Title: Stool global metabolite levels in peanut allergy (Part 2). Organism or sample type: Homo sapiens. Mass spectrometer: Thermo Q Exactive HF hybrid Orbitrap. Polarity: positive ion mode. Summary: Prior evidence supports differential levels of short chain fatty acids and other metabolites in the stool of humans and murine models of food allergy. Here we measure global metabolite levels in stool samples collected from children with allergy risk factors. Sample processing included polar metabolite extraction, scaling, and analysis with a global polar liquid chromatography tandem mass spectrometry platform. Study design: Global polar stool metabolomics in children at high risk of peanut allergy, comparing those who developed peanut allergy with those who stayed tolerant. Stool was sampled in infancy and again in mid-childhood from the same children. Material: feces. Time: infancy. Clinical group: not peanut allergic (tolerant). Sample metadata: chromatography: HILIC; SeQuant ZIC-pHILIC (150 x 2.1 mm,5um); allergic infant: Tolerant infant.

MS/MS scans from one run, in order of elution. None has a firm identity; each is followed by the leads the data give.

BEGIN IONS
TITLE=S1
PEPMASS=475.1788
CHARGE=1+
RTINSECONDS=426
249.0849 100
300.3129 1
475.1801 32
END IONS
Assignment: Ion formula probably C20H28N4NaO8+. Another ion of the same compound would help confirm this.
Peak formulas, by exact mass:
475.1801: C20H28N4NaO8+ (precursor)
249.0849: C10H14N2NaO4+

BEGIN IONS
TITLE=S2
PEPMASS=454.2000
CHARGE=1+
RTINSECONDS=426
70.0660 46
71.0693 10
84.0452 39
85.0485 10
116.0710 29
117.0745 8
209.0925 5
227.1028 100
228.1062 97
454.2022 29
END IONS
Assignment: Ion formula probably C20H29N4O8+. The selected precursor is its M+1 isotope peak.

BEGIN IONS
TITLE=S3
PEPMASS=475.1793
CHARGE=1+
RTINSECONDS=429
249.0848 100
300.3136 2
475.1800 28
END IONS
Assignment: Ion formula probably C20H28N4NaO8+. Another ion of the same compound would help confirm this.
Peak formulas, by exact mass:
475.1800: C20H28N4NaO8+ (precursor)
249.0848: C10H14N2NaO4+

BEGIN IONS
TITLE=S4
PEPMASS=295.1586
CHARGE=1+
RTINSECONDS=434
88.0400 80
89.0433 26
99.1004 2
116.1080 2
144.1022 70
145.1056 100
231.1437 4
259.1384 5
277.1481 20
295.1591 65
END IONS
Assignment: Precursor loses H2O to 277.1481. Low-mass fragments fit 88.0400 C3H6NO2+.

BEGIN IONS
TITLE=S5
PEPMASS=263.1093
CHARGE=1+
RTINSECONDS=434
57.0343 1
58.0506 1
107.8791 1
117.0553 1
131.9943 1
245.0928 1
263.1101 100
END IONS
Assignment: Composition C9H20NaO7+; not identified further. Another ion of the same compound would help confirm this.

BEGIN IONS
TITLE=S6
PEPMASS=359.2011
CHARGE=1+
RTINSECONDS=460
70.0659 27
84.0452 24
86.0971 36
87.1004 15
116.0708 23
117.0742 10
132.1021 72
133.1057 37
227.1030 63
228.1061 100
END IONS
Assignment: Likely formula C16H27N3O6 ([M+H]+, ion C16H28N3O6+). The selected precursor is its M+1 isotope peak.

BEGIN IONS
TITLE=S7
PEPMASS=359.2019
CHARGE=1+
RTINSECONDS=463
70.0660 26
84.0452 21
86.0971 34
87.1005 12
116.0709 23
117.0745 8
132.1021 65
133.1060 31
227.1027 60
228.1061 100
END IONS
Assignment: Ion formula probably C16H28N3O6+. The selected precursor is its M+1 isotope peak.

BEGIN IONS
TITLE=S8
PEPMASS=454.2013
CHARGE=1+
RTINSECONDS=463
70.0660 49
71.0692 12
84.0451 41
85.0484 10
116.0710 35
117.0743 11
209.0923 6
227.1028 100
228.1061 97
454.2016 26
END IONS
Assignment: Composition C20H29N4O8+; not identified further. The selected precursor is its M+1 isotope peak.

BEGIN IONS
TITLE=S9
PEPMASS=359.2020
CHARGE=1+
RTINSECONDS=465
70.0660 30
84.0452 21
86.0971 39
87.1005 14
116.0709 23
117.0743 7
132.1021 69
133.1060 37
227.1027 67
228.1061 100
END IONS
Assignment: Low-mass fragments fit 132.1021 C6H14NO2+, 116.0709 C5H10NO2+, 86.0971 C5H12N+, 84.0452 C4H6NO+, 70.0660 C4H8N+. Possible markers: 86.0971 (leucine or isoleucine immonium), 84.0452 (glutamate or glutamine fragment), 70.0660 (proline immonium).

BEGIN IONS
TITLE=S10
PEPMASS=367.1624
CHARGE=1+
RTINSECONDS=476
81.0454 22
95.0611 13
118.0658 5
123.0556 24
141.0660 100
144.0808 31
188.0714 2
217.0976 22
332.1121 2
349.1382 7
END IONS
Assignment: Low-mass fragments fit 144.0808 C10H10N+, 141.0660 C6H9N2O2+, 123.0556 C6H7N2O+, 95.0611 C5H7N2+, 81.0454 C4H5N2+. Candidate ion formulas, none certain: C16H23N4O6+ (score 0.16, explains 86%). The spectrum may be mixed.

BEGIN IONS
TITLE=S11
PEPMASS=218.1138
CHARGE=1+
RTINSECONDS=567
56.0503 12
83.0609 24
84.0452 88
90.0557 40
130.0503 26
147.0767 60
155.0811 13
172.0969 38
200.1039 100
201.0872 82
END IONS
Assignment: [M+H]+ of C8H15N3O4; a weak lead is Alanyl-l-glutamine, CC(N)C(=O)NC(CCC(N)=O)C(=O)O or something close to it.
Peak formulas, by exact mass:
201.0872: C8H13N2O4+
200.1039: C8H14N3O3+
155.0811: C7H11N2O2+
147.0767: C5H11N2O3+
130.0503: C5H8NO3+
90.0557: C3H8NO2+
84.0452: C4H6NO+
83.0609: C4H7N2+
56.0503: C3H6N+
Ranked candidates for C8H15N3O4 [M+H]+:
Alanyl-l-glutamine, CC(N)C(=O)NC(CCC(N)=O)C(=O)O: 55%
other: 45%

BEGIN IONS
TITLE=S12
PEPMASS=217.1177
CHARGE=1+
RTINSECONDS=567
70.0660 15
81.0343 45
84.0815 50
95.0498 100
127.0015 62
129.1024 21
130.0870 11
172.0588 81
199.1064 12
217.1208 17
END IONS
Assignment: Precursor loses H2O to 199.1064. Low-mass fragments fit 130.0870 C6H12NO2+, 129.1024 C6H13N2O+, 95.0498 C6H7O+, 84.0815 C5H10N+, 81.0343 C5H5O+, 70.0660 C4H8N+. Possible markers: 84.0815 (lysine or pipecolate immonium), 70.0660 (proline immonium).

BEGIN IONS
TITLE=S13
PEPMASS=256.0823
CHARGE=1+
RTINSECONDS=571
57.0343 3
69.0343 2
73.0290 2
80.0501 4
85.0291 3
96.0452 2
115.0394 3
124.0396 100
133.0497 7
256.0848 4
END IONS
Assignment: [M]+ of C11H14NO6, probably ribosylnicotinic acid, O=C([O-])c1ccc[n+](C2OC(CO)C(O)C2O)c1.
Peak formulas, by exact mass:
256.0848: C11H14NO6+ (precursor)
133.0497: C5H9O4+
124.0396: C6H6NO2+
Ranked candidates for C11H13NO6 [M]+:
ribosylnicotinic acid, O=C([O-])c1ccc[n+](C2OC(CO)C(O)C2O)c1: 83%
other: 17%

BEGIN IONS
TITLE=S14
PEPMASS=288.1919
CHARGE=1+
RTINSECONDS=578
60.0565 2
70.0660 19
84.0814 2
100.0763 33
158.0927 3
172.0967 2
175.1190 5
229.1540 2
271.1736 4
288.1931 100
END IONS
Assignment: [M+H]+ of C13H25N3O4; best candidate, uncertain: N1-acetyl,N8-succinylspermidine, CC(=O)NCCCNCCCCNC(=O)CCC(=O)O.
Peak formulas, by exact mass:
288.1931: C13H26N3O4+ (precursor)
172.0967: C8H14NO3+
158.0927: C6H12N3O2+
100.0763: C5H10NO+
84.0814: C5H10N+
70.0660: C4H8N+
Ranked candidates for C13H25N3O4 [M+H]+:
N1-acetyl,N8-succinylspermidine, CC(=O)NCCCNCCCCNC(=O)CCC(=O)O: 64%
other: 36%

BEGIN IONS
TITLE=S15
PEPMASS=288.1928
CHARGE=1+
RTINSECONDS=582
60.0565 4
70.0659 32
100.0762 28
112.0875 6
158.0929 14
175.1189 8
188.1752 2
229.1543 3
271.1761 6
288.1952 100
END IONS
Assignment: Candidate ion formulas, none certain: C13H26N3O4+ (score 0.70, explains 69%). The first would be C13H25N3O4 as [M+H]+. Assuming C13H26N3O4+: assigned ions: 229.1543 C11H21N2O3+, 188.1752 C9H22N3O+, 158.0929 C6H12N3O2+, 112.0875 C5H10N3+, 100.0762 C5H10NO+, 70.0659 C4H8N+. The spectrum may be mixed.

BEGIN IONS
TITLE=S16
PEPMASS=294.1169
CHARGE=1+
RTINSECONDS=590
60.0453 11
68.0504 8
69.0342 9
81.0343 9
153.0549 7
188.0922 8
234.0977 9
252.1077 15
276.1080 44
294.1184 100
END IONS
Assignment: Ion formula probably C11H20NO8+.
Peak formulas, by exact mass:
294.1184: C11H20NO8+ (precursor)
276.1080: C11H18NO7+
252.1077: C9H18NO7+
234.0977: C9H16NO6+
188.0922: C8H14NO4+
153.0549: C8H9O3+
81.0343: C5H5O+
69.0342: C4H5O+
68.0504: C4H6N+
60.0453: C2H6NO+

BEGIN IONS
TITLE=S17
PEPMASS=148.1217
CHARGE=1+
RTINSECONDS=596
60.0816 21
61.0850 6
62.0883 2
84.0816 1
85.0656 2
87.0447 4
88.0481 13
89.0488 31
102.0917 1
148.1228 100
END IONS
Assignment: Precursor loses C3H9N to 89.0488.

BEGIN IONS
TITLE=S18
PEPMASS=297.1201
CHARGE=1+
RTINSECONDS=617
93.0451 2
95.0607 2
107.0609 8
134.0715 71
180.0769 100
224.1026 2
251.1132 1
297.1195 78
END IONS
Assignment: Likely formula C12H16N4O5 ([M+H]+, ion C12H17N4O5+).
Peak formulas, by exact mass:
297.1195: C12H17N4O5+ (precursor)
180.0769: C8H10N3O2+
134.0715: C7H8N3+
107.0609: C6H7N2+

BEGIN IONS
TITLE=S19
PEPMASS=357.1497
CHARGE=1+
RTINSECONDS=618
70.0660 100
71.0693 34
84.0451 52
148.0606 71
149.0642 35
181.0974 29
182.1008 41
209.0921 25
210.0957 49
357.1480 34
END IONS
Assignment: Low-mass fragments fit 84.0451 C4H6NO+, 70.0660 C4H8N+. Possible markers: 84.0451 (glutamate or glutamine fragment), 70.0660 (proline immonium). Candidate ion formulas, none certain: C16H25N2O5S+ (score 0.12, explains 82%).

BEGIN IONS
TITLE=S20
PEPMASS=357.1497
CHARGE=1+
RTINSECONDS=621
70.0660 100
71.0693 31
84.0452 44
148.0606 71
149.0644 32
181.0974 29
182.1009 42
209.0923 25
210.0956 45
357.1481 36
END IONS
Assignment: Low-mass fragments fit 84.0452 C4H6NO+, 70.0660 C4H8N+. Possible markers: 84.0452 (glutamate or glutamine fragment), 70.0660 (proline immonium).

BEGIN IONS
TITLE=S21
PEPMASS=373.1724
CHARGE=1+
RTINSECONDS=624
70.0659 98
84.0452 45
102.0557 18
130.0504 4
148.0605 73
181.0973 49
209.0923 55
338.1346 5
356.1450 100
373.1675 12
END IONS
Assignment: Likely formula C15H24N4O7 ([M+H]+, ion C15H25N4O7+).
Peak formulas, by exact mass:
356.1450: C15H22N3O7+
338.1346: C15H20N3O6+
209.0923: C10H13N2O3+
181.0973: C9H13N2O2+
148.0605: C5H10NO4+
130.0504: C5H8NO3+
102.0557: C4H8NO2+
84.0452: C4H6NO+
70.0659: C4H8N+

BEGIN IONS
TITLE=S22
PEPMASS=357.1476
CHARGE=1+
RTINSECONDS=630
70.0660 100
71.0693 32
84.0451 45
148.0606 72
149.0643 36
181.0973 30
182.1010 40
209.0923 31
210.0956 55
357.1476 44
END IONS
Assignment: Low-mass fragments fit 84.0451 C4H6NO+, 70.0660 C4H8N+. Possible markers: 84.0451 (glutamate or glutamine fragment), 70.0660 (proline immonium). Candidate ion formulas, none certain: C16H25N2O5S+ (score 0.25, explains 75%).

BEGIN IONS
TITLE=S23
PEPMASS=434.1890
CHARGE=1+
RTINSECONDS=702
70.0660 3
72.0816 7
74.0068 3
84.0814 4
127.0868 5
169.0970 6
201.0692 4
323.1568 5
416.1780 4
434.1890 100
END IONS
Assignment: Likely formula C17H31N5O4S2 ([M+H]+, ion C17H32N5O4S2+).
Peak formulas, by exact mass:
434.1890: C17H32N5O4S2+ (precursor)
416.1780: C17H30N5O3S2+
323.1568: C12H27N4O2S2+
201.0692: C8H13N2O2S+
169.0970: C8H13N2O2+
127.0868: C6H11N2O+
84.0814: C5H10N+
74.0068: C2H4NS+
72.0816: C4H10N+
70.0660: C4H8N+

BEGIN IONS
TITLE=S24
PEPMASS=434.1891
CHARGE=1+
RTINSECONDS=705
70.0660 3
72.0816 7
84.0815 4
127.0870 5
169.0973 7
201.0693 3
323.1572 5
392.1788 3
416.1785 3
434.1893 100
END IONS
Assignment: Likely formula C17H31N5O4S2 ([M+H]+, ion C17H32N5O4S2+). Class: Carboxylic acids and derivatives.
Peak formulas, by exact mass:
434.1893: C17H32N5O4S2+ (precursor)
416.1785: C17H30N5O3S2+
392.1788: C15H30N5O3S2+
323.1572: C12H27N4O2S2+
201.0693: C8H13N2O2S+
169.0973: C8H13N2O2+
127.0870: C6H11N2O+
84.0815: C5H10N+
72.0816: C4H10N+
70.0660: C4H8N+

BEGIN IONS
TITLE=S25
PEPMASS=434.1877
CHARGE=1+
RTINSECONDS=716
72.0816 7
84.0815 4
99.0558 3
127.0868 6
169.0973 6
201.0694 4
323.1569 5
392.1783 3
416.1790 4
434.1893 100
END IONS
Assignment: Likely formula C17H31N5O4S2 ([M+H]+, ion C17H32N5O4S2+). Class: Carboxylic acids and derivatives.
Peak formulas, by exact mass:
434.1893: C17H32N5O4S2+ (precursor)
416.1790: C17H30N5O3S2+
392.1783: C15H30N5O3S2+
323.1569: C12H27N4O2S2+
169.0973: C8H13N2O2+
127.0868: C6H11N2O+
99.0558: C4H7N2O+
84.0815: C5H10N+
72.0816: C4H10N+

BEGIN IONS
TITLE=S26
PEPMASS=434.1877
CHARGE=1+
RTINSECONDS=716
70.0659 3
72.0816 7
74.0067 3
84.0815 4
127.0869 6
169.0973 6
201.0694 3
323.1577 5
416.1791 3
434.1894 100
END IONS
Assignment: Likely formula C17H31N5O4S2 ([M+H]+, ion C17H32N5O4S2+).
Peak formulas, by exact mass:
434.1894: C17H32N5O4S2+ (precursor)
416.1791: C17H30N5O3S2+
323.1577: C12H27N4O2S2+
169.0973: C8H13N2O2+
127.0869: C6H11N2O+
84.0815: C5H10N+
74.0067: C2H4NS+
72.0816: C4H10N+
70.0659: C4H8N+

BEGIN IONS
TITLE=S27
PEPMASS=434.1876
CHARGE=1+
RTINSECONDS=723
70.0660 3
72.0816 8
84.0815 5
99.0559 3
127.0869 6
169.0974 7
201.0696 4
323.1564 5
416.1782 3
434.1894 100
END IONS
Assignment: Likely formula C17H31N5O4S2 ([M+H]+, ion C17H32N5O4S2+). Class: Carboxylic acids and derivatives.
Peak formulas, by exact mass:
434.1894: C17H32N5O4S2+ (precursor)
416.1782: C17H30N5O3S2+
323.1564: C12H27N4O2S2+
169.0974: C8H13N2O2+
127.0869: C6H11N2O+
99.0559: C4H7N2O+
84.0815: C5H10N+
72.0816: C4H10N+
70.0660: C4H8N+

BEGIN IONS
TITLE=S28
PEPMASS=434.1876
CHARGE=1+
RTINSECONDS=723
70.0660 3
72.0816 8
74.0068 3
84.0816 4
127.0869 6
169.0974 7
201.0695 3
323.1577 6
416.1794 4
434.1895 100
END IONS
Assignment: Likely formula C17H31N5O4S2 ([M+H]+, ion C17H32N5O4S2+). Class: Carboxylic acids and derivatives.
Peak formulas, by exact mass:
434.1895: C17H32N5O4S2+ (precursor)
416.1794: C17H30N5O3S2+
323.1577: C12H27N4O2S2+
169.0974: C8H13N2O2+
127.0869: C6H11N2O+
84.0816: C5H10N+
74.0068: C2H4NS+
72.0816: C4H10N+
70.0660: C4H8N+

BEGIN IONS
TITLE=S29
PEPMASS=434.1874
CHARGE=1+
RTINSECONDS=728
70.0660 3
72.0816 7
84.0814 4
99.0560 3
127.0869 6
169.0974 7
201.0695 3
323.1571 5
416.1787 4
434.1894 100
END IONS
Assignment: Likely formula C17H31N5O4S2 ([M+H]+, ion C17H32N5O4S2+).
Peak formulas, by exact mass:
434.1894: C17H32N5O4S2+ (precursor)
416.1787: C17H30N5O3S2+
323.1571: C12H27N4O2S2+
169.0974: C8H13N2O2+
127.0869: C6H11N2O+
99.0560: C4H7N2O+
84.0814: C5H10N+
72.0816: C4H10N+
70.0660: C4H8N+

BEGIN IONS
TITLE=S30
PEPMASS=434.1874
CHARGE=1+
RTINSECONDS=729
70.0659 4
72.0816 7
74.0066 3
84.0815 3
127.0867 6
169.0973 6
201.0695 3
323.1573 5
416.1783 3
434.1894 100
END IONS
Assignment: Likely formula C17H31N5O4S2 ([M+H]+, ion C17H32N5O4S2+).
Peak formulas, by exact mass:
434.1894: C17H32N5O4S2+ (precursor)
416.1783: C17H30N5O3S2+
323.1573: C12H27N4O2S2+
169.0973: C8H13N2O2+
127.0867: C6H11N2O+
84.0815: C5H10N+
74.0066: C2H4NS+
72.0816: C4H10N+
70.0659: C4H8N+

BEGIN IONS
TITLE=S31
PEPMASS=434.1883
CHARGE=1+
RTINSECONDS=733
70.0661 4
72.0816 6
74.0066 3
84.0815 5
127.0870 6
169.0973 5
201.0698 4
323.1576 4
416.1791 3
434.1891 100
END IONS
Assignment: Ion formula probably C17H32N5O4S2+.
Peak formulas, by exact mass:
434.1891: C17H32N5O4S2+ (precursor)
416.1791: C17H30N5O3S2+
323.1576: C12H27N4O2S2+
169.0973: C8H13N2O2+
127.0870: C6H11N2O+
84.0815: C5H10N+
74.0066: C2H4NS+
72.0816: C4H10N+
70.0661: C4H8N+

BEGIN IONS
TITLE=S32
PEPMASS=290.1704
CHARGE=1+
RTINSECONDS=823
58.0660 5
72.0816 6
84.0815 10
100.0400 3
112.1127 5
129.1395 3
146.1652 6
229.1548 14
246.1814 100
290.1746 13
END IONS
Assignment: Precursor loses CO2 to 246.1814. Low-mass fragments fit 146.1652 C7H20N3+, 112.1127 C7H14N+, 84.0815 C5H10N+, 72.0816 C4H10N+, 58.0660 C3H8N+. Candidate ion formulas, none certain: C12H24N3O5+ (score 0.30, explains 89%).
